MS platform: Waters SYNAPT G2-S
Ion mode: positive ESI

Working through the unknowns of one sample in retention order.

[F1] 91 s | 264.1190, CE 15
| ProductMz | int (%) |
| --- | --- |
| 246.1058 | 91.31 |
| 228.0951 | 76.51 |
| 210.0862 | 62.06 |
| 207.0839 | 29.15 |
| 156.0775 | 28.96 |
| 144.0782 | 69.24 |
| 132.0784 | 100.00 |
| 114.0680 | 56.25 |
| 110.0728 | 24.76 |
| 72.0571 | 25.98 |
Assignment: Neutral losses: C5H8O4 to 132.0784.

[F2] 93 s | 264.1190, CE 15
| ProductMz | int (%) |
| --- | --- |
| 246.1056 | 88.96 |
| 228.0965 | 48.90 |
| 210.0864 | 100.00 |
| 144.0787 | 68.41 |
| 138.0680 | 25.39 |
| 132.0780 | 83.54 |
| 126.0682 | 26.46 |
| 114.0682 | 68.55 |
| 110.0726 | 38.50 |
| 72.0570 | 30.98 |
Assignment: Neutral losses: C5H8O4 to 132.0780.

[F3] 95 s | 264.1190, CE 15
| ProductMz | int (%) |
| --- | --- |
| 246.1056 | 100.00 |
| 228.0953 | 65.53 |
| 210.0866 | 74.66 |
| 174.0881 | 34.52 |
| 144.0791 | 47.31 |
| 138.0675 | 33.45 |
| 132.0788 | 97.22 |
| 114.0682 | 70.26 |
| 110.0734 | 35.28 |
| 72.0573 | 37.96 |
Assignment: Neutral losses: C5H8O4 to 132.0788.

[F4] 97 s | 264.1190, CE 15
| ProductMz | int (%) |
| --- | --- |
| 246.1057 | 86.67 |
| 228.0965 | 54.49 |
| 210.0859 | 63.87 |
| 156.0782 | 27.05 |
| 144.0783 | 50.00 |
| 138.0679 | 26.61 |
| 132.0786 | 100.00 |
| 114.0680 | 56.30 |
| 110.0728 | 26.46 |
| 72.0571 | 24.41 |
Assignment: Neutral losses: C5H8O4 to 132.0786.

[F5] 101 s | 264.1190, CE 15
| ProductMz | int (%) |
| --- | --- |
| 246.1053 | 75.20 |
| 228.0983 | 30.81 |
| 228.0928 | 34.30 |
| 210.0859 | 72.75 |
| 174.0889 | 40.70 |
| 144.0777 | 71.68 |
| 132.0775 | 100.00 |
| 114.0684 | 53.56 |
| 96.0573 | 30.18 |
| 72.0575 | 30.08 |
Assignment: Neutral losses: 2 H2O to 228.0983, C5H8O4 to 132.0775.

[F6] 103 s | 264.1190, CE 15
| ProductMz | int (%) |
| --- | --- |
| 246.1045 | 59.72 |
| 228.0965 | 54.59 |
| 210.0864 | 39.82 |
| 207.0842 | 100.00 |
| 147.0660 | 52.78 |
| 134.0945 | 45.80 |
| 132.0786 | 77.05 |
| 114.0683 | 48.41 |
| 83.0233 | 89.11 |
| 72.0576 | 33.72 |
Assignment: Neutral losses: C5H8O4 to 132.0786. Low-mass fragments fit 83.0233 C3H3N2O+.

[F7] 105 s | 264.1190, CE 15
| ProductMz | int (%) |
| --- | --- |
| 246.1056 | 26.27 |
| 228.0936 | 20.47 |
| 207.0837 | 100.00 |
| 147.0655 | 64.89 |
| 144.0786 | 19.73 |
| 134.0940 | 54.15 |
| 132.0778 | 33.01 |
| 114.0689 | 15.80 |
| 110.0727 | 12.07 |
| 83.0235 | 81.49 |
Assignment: Neutral losses: C5H8O4 to 132.0778. Low-mass fragments fit 83.0235 C3H3N2O+.

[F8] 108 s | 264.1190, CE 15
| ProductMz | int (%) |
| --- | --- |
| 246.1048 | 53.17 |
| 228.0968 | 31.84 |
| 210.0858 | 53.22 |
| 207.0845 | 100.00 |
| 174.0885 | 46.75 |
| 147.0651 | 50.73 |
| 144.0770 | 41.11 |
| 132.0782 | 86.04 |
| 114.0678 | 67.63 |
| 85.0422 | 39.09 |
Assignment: Ion formula probably C12H19NNaO4+. (p = 0.58).
Fragment ions: m/z 174.0885 C9H13NNaO+; m/z 147.0651 C6H11O4+; m/z 144.0770 C8H11NNa+; m/z 132.0782 C7H11NNa+

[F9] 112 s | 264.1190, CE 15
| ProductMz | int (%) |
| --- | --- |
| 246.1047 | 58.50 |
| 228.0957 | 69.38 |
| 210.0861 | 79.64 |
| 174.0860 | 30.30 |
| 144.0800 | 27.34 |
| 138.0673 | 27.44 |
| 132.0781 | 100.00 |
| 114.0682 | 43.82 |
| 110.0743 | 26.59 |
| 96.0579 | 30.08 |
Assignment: Neutral losses: C5H8O4 to 132.0781. Low-mass fragments fit 174.0860 C6H12N3O3+.

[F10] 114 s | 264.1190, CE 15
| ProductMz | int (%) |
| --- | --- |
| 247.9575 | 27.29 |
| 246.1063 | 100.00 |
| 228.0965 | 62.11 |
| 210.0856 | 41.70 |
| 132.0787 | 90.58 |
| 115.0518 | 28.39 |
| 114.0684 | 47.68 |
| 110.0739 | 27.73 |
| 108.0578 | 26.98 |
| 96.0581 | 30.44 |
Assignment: Neutral losses: C5H8O4 to 132.0787.

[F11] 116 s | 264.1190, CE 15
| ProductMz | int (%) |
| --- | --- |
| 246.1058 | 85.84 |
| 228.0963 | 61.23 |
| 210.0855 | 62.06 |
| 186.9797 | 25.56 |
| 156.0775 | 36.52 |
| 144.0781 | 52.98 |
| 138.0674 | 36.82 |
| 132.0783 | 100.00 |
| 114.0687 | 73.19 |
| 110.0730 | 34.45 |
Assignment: Neutral losses: C5H8O4 to 132.0783.

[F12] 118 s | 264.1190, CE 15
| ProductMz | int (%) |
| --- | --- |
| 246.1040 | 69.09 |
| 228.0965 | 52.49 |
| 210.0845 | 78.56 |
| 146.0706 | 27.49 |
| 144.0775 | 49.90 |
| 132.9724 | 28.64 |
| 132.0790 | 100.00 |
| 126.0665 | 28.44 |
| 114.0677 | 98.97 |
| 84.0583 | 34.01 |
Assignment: Neutral losses: C5H8O4 to 132.0790, C6H12O6 to 84.0583.

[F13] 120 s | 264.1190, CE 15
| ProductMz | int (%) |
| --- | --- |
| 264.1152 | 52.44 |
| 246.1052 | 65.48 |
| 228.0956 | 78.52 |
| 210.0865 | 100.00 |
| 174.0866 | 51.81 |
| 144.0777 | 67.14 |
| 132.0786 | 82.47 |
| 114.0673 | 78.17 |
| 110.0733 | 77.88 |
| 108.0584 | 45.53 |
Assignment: Neutral losses: C5H8O4 to 132.0786.

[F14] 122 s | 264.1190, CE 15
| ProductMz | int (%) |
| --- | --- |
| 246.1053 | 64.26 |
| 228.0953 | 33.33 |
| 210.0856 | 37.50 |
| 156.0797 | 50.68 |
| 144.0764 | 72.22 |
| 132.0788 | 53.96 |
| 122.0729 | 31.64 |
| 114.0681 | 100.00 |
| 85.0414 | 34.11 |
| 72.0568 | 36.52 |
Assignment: Neutral losses: C5H8O4 to 132.0788.

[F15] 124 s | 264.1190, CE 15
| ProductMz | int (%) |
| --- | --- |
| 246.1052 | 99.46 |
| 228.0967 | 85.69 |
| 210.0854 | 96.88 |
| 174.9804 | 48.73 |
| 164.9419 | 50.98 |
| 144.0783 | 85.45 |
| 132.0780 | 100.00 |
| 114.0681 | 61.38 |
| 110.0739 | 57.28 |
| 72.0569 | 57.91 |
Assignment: Neutral losses: C5H8O4 to 132.0780.

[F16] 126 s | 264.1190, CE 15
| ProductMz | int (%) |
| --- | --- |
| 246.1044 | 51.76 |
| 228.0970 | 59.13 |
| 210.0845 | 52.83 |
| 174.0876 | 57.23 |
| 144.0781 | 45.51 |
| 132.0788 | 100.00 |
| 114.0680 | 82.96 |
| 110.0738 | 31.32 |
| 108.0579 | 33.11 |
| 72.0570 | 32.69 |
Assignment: Neutral losses: C5H8O4 to 132.0788.

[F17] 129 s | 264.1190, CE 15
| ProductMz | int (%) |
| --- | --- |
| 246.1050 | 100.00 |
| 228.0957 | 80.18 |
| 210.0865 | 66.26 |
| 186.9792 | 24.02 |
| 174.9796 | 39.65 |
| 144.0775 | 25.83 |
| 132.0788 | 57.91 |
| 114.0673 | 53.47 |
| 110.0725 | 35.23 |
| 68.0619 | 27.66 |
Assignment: Neutral losses: C5H8O4 to 132.0788.

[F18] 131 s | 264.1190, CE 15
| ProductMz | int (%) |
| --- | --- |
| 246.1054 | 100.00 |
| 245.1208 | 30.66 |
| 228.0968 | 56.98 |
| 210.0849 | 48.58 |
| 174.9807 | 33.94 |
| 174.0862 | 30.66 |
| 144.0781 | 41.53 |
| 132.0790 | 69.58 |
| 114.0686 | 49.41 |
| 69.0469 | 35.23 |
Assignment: Neutral losses: C5H8O4 to 132.0790. Low-mass fragments fit 174.0862 C6H12N3O3+.

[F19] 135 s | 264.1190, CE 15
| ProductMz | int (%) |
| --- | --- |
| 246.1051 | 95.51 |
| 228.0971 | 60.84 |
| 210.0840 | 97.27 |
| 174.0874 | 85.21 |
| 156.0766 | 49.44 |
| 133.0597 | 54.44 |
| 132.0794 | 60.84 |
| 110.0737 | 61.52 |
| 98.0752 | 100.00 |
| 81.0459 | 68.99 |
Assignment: Ion formula probably C9H18N3O6+. This spectrum alone may not be enough to confirm it.

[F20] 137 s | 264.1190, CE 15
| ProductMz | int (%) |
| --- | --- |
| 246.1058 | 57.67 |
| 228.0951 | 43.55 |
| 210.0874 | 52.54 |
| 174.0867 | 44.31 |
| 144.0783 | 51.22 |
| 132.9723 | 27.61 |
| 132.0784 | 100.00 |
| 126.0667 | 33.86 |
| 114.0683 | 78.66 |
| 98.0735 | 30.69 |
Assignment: Ion formula probably C12H19NNaO4+.

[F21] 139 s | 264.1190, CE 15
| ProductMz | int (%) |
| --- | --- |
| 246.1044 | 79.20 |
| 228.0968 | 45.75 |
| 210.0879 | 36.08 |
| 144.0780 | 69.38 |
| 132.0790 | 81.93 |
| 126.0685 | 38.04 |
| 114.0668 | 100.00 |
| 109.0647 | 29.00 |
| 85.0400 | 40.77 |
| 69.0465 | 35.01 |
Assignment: Neutral losses: 3 H2O to 210.0879, C5H8O4 to 132.0790. Low-mass fragments fit 109.0647 C7H9O+, 85.0400 C3H5N2O+.

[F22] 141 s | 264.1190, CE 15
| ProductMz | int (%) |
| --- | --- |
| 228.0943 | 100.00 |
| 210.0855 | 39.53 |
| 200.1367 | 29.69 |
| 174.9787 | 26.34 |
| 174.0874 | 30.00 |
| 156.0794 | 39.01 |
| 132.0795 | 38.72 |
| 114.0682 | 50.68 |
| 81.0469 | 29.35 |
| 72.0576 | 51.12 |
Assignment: Neutral losses: C5H8O4 to 132.0795.

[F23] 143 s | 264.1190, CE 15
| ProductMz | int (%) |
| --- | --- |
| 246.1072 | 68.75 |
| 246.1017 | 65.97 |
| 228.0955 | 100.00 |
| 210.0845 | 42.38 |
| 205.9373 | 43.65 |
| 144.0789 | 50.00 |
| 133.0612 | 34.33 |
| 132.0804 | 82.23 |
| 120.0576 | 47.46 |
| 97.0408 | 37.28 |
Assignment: Unknown.

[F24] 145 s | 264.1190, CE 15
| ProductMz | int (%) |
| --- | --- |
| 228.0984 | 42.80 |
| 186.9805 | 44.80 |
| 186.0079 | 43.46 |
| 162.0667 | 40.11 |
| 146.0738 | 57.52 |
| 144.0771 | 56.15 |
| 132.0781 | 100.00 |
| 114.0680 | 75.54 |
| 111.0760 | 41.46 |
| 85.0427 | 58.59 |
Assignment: Neutral losses: 2 H2O to 228.0984, C5H8O4 to 132.0781.

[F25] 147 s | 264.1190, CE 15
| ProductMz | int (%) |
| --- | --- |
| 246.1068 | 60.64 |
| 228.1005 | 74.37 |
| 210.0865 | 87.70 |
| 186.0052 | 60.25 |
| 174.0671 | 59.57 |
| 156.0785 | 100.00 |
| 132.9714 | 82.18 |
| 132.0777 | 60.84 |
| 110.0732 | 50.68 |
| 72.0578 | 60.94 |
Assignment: Ion formula probably C12H19NNaO4+.

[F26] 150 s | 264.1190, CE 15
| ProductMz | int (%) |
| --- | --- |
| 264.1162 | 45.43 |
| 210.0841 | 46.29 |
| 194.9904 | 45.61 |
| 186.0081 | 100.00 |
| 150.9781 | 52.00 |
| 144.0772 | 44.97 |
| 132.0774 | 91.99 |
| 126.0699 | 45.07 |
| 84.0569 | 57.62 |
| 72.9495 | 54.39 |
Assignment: Neutral losses: C5H8O4 to 132.0774, C6H12O6 to 84.0569.

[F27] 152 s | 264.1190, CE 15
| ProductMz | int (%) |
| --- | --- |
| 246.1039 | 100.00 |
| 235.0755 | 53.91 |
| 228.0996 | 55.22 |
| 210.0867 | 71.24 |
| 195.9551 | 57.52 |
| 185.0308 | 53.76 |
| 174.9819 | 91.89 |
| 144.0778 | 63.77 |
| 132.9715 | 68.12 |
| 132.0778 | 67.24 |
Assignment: Neutral losses: 2 H2O to 228.0996, C5H8O4 to 132.0778.

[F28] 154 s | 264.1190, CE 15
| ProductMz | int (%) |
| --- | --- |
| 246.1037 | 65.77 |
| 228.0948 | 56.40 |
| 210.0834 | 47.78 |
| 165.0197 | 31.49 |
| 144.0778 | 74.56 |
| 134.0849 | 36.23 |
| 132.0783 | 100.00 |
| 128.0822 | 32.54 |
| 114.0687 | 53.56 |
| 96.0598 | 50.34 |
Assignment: Ion formula probably C12H19NNaO4+.

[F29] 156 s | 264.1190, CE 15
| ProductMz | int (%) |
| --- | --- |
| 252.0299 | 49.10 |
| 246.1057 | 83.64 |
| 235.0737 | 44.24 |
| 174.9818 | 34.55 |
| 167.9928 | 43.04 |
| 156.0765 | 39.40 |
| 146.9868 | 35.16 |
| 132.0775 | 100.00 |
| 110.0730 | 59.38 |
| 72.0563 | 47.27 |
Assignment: Neutral losses: C5H8O4 to 132.0775.

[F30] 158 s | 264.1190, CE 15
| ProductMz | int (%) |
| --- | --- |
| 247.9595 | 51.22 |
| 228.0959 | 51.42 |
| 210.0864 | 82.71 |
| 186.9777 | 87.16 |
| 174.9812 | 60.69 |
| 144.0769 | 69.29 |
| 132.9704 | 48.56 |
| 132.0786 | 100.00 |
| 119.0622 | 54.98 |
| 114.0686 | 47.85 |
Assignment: Neutral losses: C5H8O4 to 132.0786.

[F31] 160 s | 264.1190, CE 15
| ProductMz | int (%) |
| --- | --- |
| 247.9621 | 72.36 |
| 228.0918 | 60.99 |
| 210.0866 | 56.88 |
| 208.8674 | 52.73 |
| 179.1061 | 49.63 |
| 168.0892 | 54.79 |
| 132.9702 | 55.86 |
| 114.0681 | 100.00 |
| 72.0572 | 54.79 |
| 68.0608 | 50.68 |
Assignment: Not annotated.

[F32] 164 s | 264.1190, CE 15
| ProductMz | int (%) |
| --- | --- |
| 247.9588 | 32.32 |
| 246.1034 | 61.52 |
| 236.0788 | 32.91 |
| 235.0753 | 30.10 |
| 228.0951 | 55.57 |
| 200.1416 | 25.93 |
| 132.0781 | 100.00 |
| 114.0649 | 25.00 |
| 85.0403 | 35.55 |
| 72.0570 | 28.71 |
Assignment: Neutral losses: C5H8O4 to 132.0781. Low-mass fragments fit 114.0649 C4H8N3O+, 85.0403 C3H5N2O+.

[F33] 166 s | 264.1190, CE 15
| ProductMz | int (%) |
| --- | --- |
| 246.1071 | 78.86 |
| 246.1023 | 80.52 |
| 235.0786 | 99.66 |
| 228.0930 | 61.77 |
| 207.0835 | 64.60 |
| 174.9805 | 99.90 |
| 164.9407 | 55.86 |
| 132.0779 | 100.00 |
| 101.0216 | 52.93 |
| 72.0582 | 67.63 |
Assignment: Neutral losses: C5H8O4 to 132.0779.

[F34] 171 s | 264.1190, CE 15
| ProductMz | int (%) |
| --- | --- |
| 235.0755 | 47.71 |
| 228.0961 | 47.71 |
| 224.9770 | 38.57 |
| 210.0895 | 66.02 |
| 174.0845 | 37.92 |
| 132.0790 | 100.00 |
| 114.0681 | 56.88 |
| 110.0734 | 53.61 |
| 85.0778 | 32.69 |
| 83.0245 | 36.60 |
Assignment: Neutral losses: 3 H2O to 210.0895, C5H8O4 to 132.0790. Low-mass fragments fit 83.0245 C3H3N2O+.
